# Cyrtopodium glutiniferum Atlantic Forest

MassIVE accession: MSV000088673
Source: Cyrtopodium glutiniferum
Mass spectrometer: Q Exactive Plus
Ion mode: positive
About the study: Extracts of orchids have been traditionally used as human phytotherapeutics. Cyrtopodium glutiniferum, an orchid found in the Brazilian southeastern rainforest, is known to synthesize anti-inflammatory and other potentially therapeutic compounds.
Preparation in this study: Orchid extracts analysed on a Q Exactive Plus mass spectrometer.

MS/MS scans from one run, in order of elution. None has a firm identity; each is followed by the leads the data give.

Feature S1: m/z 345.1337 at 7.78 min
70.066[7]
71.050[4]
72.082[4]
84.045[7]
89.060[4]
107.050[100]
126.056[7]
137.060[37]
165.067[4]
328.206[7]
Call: Likely formula C19H20O6 ([M+H]+, ion C19H21O6+). (p = 0.78).
Annotated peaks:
- 71.050 C4H7O+
- 107.050 C7H7O+
- 137.060 C8H9O2+

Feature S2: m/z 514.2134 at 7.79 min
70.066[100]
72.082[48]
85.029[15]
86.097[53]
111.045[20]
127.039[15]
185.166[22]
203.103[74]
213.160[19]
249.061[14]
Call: Ion formula C20H36NO14+; adduct and structure open. A better scan would help confirm this. (p = 0.95).
Annotated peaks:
- 85.029 C4H5O2+
- 111.045 C6H7O2+
- 127.039 C6H7O3+

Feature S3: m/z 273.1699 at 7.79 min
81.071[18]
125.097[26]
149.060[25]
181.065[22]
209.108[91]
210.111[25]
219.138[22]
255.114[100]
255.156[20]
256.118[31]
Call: Mass differences fit 3 H2O to 219.138. By mass alone: 125.097 C8H13O+, 81.071 C6H9+.

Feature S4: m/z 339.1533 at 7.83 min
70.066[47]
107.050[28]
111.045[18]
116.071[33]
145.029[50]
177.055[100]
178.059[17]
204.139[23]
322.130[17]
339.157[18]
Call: Likely formula C14H24N2O6 ([M+Na]+, ion C14H24N2NaO6+). A better scan would help confirm this. (p = 0.92).
Annotated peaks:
- 70.066 C4H8N+
- 107.050 C7H7O+
- 111.045 C6H7O2+
- 116.071 C5H10NO2+
- 145.029 C9H5O2+
- 177.055 C10H9O3+
- 204.139 C13H18NO+
- 339.157 C14H24N2NaO6+ (precursor)

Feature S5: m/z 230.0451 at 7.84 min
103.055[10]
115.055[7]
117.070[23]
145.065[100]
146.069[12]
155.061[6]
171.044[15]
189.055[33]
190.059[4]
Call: By mass alone: 115.055 C9H7+, 103.055 C8H7+.

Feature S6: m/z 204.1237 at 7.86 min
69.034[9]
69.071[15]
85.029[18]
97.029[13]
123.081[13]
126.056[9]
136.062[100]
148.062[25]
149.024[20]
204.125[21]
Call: Mass differences fit C4H8 to 148.062, C5H8 to 136.062. By mass alone: 148.062 C6H6N5+, 136.062 C5H6N5+, 85.029 C4H5O2+, 69.071 C5H9+, 69.034 C4H5O+.

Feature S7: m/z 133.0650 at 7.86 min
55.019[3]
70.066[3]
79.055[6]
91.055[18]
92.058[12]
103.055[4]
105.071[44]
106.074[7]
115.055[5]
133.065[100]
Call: Ion formula C9H9O+; adduct and structure open. A better scan would help confirm this. (p = 0.98).
Annotated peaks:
- 55.019 C3H3O+ (C6H6 lost)
- 79.055 C6H7+ (C3H2O lost)
- 91.055 C7H7+ (C2H2O lost)
- 103.055 C8H7+ (CH2O lost)
- 105.071 C8H9+ (CO lost)
- 115.055 C9H7+ (H2O lost)
- 133.065 C9H9O+ (precursor)

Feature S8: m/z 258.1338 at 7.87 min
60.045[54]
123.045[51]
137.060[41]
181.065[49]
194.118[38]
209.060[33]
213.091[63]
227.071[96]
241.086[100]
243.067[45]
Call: Mass differences fit CH2O2 + H2O to 194.118. By mass alone: 123.045 C7H7O2+.

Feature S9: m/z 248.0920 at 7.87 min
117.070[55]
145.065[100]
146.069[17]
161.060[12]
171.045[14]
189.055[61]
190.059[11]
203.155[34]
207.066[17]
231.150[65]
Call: Best ion formula, uncertain: C13H14NO4+. This ion alone may not settle the call. (p = 0.53).
Annotated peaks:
- 117.070 C9H9+
- 145.065 C10H9O+
- 161.060 C10H9O2+ (C3H5NO2 lost)
- 171.045 C11H7O2+ (C2H7NO2 lost)
- 189.055 C11H9O3+ (C2H5NO lost)
- 207.066 C11H11O4+ (C2H3N lost)

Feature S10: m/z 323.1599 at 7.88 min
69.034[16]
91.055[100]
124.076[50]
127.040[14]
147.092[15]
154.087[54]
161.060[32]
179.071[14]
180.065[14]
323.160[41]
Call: Best ion formula, uncertain: C16H23N2O5+. A better scan would help confirm this. (p = 0.72).
Annotated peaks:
- 69.034 C4H5O+
- 91.055 C7H7+
- 124.076 C7H10NO+
- 127.040 C6H7O3+
- 147.092 C9H11N2+
- 154.087 C8H12NO2+
- 161.060 C10H9O2+
- 179.071 C10H11O3+
- 323.160 C16H23N2O5+ (precursor)

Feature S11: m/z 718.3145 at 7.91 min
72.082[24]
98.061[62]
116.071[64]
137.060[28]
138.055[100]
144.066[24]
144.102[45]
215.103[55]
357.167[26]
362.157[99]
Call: By mass alone: 144.102 C7H14NO2+, 144.066 C6H10NO3+, 138.055 C7H8NO2+, 116.071 C5H10NO2+, 98.061 C5H8NO+, 72.082 C4H10N+.

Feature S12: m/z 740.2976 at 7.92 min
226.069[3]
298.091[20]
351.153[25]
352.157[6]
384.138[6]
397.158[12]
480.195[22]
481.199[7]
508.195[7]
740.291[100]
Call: No confident match or formula.

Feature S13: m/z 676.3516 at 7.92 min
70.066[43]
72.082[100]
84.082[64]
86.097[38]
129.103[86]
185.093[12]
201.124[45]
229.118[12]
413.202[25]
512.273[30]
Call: Likely formula C28H46N6O12 ([M+NH4]+, ion C28H50N7O12+). This ion alone may not settle the call. (p = 0.77).
Annotated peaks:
- 70.066 C4H8N+
- 72.082 C4H10N+
- 84.082 C5H10N+
- 86.097 C5H12N+
- 129.103 C6H13N2O+
- 185.093 C8H13N2O3+
- 201.124 C9H17N2O3+
- 229.118 C8H15N5O3+•
- 413.202 C13H29N6O9+

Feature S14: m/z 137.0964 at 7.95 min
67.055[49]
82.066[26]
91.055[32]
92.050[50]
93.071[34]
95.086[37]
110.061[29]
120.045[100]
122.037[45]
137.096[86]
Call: Ion formula C9H13O+; adduct and structure open.

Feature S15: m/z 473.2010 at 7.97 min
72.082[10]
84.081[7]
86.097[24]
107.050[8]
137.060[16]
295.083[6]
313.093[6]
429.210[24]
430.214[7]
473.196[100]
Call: By mass alone: 107.050 C7H7O+, 86.097 C5H12N+, 84.081 C5H10N+, 72.082 C4H10N+.
